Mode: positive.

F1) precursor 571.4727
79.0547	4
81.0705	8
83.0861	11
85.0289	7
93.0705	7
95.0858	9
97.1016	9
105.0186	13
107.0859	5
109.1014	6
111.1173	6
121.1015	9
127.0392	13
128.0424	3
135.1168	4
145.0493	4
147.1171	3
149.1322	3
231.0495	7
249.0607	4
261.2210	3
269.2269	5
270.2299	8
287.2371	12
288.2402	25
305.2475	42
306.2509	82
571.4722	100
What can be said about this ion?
Ion formula C37H63O4+; adduct and structure open. Class: Glycerolipids. A better scan would help confirm this. Retention time: 6.9 min.
Annotated peaks: 571.4722: precursor; 305.2475: C20H33O2+; 287.2371: C20H31O+; 269.2269: C20H29+; 261.2210: C18H29O+; 145.0493: C6H9O4+; 135.1168: C10H15+; 127.0392: C6H7O3+; 121.1015: C9H13+; 111.1173: C8H15+; 109.1014: C8H13+; 107.0859: C8H11+; 105.0186: C3H5O4+; 97.1016: C7H13+; 95.0858: C7H11+; 93.0705: C7H9+; 85.0289: C4H5O2+; 83.0861: C6H11+; 81.0705: C6H9+; 79.0547: C6H7+

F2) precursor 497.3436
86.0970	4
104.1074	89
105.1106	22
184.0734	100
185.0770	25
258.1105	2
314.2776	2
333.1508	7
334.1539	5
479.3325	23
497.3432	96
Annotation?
Ion formula C24H51NO7P+; adduct and structure open. Class: Glycerophospholipids. The selected precursor is its M+1 isotope peak. Retention time: 8.5 min.

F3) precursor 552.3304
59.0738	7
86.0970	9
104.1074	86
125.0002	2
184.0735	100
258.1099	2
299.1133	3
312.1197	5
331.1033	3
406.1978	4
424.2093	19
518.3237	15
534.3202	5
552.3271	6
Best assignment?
A weak lead: LPC 18:2;O2, C26H50NO9P, [M+H]+. Retention time: 7.1 min.
Annotated peaks: 552.3271: precursor; 534.3202: C26H49NO8P+; 424.2093: C18H35NO8P+; 312.1197: C11H23NO7P+; 184.0735: C5H15NO4P+; 104.1074: C5H14NO+; 86.0970: C5H12N+

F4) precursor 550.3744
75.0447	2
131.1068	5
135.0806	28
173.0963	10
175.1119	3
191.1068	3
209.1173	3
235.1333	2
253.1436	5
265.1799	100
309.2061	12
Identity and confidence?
[M+NH4]+ of C31H48O7; best candidate, uncertain: CCCCOCCOCC(O)COc1ccc(C(C)(C)c2ccc(OCC(O)COCCCC)cc2)cc1. Class: Benzene and substituted derivatives. Retention time: 8.4 min.
Annotated peaks: 309.2061: C18H29O4+; 265.1799: C16H25O3+; 253.1436: C14H21O4+; 173.0963: C12H13O+; 135.0806: C9H11O+; 131.1068: C7H15O2+
Ranked candidates for C31H48O7 [M+NH4]+: CCCCOCCOCC(O)COc1ccc(C(C)(C)c2ccc(OCC(O)COCCCC)cc2)cc1 (65%); CC(C)COCCOCC(O)COc1ccc(C(C)(C)c2ccc(OCC(O)COCC(C)C)cc2)cc1 (in silico) (3%); other (32%)

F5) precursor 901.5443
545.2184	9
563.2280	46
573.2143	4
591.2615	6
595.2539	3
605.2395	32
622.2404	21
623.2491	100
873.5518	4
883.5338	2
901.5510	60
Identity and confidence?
Tentatively C=CC1=C(C)C2=NC1=CC1=NC(=C(CC)C1=CO)C=c1[nH]c3c(c1C)C(=O)C(O)(C(=O)OC)C=3C1=NC(=C2)C(C)C1CCC(=O)OCC=C(C)CCCC(C)CCCC(C)CCCC(C)C or a related isomer (C55H72N4O7, [M+H]+). Retention time: 8.1 min.
Annotated peaks: 901.5510: precursor; 873.5518: C54H73N4O6+; 623.2491: C35H35N4O7+; 622.2404: C35H34N4O7+•; 605.2395: C35H33N4O6+; 591.2615: C35H35N4O5+; 563.2280: C33H31N4O5+; 545.2184: C33H29N4O4+
Ranked candidates for C55H72N4O7 [M+H]+: C=CC1=C(C)C2=NC1=CC1=NC(=C(CC)C1=CO)C=c1[nH]c3c(c1C)C(=O)C(O)(C(=O)OC)C=3C1=NC(=C2)C(C)C1CCC(=O)OCC=C(C)CCCC(C)CCCC(C)CCCC(C)C (50%); other (50%)

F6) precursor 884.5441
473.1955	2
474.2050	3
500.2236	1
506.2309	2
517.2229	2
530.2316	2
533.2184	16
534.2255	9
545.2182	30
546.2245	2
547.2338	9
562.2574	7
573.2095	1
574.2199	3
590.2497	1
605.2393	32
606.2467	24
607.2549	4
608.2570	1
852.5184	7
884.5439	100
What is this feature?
Tentative composition C43H80NO17+. The selected precursor is its M+2 isotope peak. Retention time: 8.4 min.

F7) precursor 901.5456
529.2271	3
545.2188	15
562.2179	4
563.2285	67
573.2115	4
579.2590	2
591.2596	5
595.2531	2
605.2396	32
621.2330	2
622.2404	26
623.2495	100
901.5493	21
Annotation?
Tentatively C=CC1=C(C)C2=NC1=CC1=NC(=C(CC)C1=CO)C=c1[nH]c3c(c1C)C(=O)C(O)(C(=O)OC)C=3C1=NC(=C2)C(C)C1CCC(=O)OCC=C(C)CCCC(C)CCCC(C)CCCC(C)C or a related isomer (C55H72N4O7, [M+H]+). Retention time: 7.7 min.
Annotated peaks: 901.5493: precursor; 623.2495: C35H35N4O7+; 622.2404: C35H34N4O7+•; 605.2396: C35H33N4O6+; 591.2596: C35H35N4O5+; 563.2285: C33H31N4O5+; 545.2188: C33H29N4O4+
Ranked candidates for C55H72N4O7 [M+H]+: C=CC1=C(C)C2=NC1=CC1=NC(=C(CC)C1=CO)C=c1[nH]c3c(c1C)C(=O)C(O)(C(=O)OC)C=3C1=NC(=C2)C(C)C1CCC(=O)OCC=C(C)CCCC(C)CCCC(C)CCCC(C)C (51%); other (49%)

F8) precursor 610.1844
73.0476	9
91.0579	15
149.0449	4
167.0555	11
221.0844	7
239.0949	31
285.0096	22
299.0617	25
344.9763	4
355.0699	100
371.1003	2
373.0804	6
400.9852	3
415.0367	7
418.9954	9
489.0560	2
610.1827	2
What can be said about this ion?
Likely siloxane background ion. Retention time: 8.2 min.

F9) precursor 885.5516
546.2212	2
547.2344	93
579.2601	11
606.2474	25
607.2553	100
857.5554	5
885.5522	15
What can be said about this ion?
Tentatively Pheophytin-b, C=Cc1c(C)c2cc3nc(c4c5[nH]c(cc6nc(cc1[nH]2)C(C=O)=C6CC)c(C)c5C(=O)C4C(=O)OC)C(CCC(=O)OCC=C(C)CCCC(C)CCCC(C)CCCC(C)C)C3C or a related isomer (C55H72N4O6, [M+H]+). Class: Tetrapyrroles and derivatives. Retention time: 7.6 min.
Annotated peaks: 885.5522: precursor; 857.5554: C54H73N4O5+; 607.2553: C35H35N4O6+; 606.2474: C35H34N4O6+•; 579.2601: C34H35N4O5+; 547.2344: C33H31N4O4+
Ranked candidates for C55H72N4O6 [M+H]+: Pheophytin-b, C=Cc1c(C)c2cc3nc(c4c5[nH]c(cc6nc(cc1[nH]2)C(C=O)=C6CC)c(C)c5C(=O)C4C(=O)OC)C(CCC(=O)OCC=C(C)CCCC(C)CCCC(C)CCCC(C)C)C3C (67%); other (33%)

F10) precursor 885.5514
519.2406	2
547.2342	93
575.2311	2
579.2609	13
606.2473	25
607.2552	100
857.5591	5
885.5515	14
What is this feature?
Tentatively Pheophytin-b, C=Cc1c(C)c2cc3nc(c4c5[nH]c(cc6nc(cc1[nH]2)C(C=O)=C6CC)c(C)c5C(=O)C4C(=O)OC)C(CCC(=O)OCC=C(C)CCCC(C)CCCC(C)CCCC(C)C)C3C or a related isomer (C55H72N4O6, [M+H]+). Class: Tetrapyrroles and derivatives. Retention time: 8.0 min.
Annotated peaks: 885.5515: precursor; 857.5591: C54H73N4O5+; 607.2552: C35H35N4O6+; 606.2473: C35H34N4O6+•; 579.2609: C34H35N4O5+; 547.2342: C33H31N4O4+
Ranked candidates for C55H72N4O6 [M+H]+: Pheophytin-b, C=Cc1c(C)c2cc3nc(c4c5[nH]c(cc6nc(cc1[nH]2)C(C=O)=C6CC)c(C)c5C(=O)C4C(=O)OC)C(CCC(=O)OCC=C(C)CCCC(C)CCCC(C)CCCC(C)C)C3C (67%); other (33%)

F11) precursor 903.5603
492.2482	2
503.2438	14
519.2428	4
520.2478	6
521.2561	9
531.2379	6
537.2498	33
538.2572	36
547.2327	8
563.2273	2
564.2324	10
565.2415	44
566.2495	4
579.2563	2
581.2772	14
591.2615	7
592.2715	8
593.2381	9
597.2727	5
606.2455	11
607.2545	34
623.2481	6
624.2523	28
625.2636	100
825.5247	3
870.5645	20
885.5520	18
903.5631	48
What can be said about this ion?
Tentatively C=Cc1c(C)c2cc3nc(c4c5nc(cc6[nH]c(cc1[nH]2)c(C)c6CC)C(C)=C5C(=O)OC4(O)C(=O)OC)C(CCC(=O)OCC=C(C)CCCC(C)CCCC(C)CCCC(C)C)C3C or a related isomer (C55H74N4O7, [M+H]+). Class: Tetrapyrroles and derivatives. Retention time: 8.2 min.
Annotated peaks: 903.5631: precursor; 885.5520: C55H73N4O6+; 625.2636: C35H37N4O7+; 623.2481: C35H35N4O7+; 607.2545: C35H35N4O6+; 606.2455: C35H34N4O6+•; 597.2727: C34H37N4O6+; 593.2381: C34H33N4O6+; 592.2715: C37H38NO6+; 591.2615: C35H35N4O5+; 581.2772: C34H37N4O5+; 547.2327: C33H31N4O4+; 537.2498: C32H33N4O4+; 520.2478: C34H34NO4+
Ranked candidates for C55H74N4O7 [M+H]+: C=Cc1c(C)c2cc3nc(c4c5nc(cc6[nH]c(cc1[nH]2)c(C)c6CC)C(C)=C5C(=O)OC4(O)C(=O)OC)C(CCC(=O)OCC=C(C)CCCC(C)CCCC(C)CCCC(C)C)C3C (61%); other (39%)

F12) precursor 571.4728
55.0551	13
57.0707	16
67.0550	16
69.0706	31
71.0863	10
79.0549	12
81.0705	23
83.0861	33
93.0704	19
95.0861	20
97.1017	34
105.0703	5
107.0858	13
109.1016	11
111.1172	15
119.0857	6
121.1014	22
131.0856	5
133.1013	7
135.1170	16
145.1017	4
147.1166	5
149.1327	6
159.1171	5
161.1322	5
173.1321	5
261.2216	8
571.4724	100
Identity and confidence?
Tentative composition C37H63O4+. Retention time: 8.5 min.
Annotated peaks: 571.4724: precursor; 261.2216: C18H29O+; 173.1321: C13H17+; 161.1322: C12H17+; 159.1171: C12H15+; 149.1327: C11H17+; 147.1166: C11H15+; 145.1017: C11H13+; 135.1170: C10H15+; 133.1013: C10H13+; 131.0856: C10H11+; 121.1014: C9H13+; 119.0857: C9H11+; 111.1172: C8H15+; 109.1016: C8H13+; 107.0858: C8H11+; 105.0703: C8H9+; 97.1017: C7H13+; 95.0861: C7H11+; 93.0704: C7H9+; 83.0861: C6H11+; 81.0705: C6H9+; 79.0549: C6H7+; 71.0863: C5H11+; 69.0706: C5H9+; 67.0550: C5H7+; 57.0707: C4H9+; 55.0551: C4H7+

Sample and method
Species: Stokesia
Mass spectrometer: Orbitrap Fusion
Setting: botanical garden, adult live plants
Material: leaf
Dataset: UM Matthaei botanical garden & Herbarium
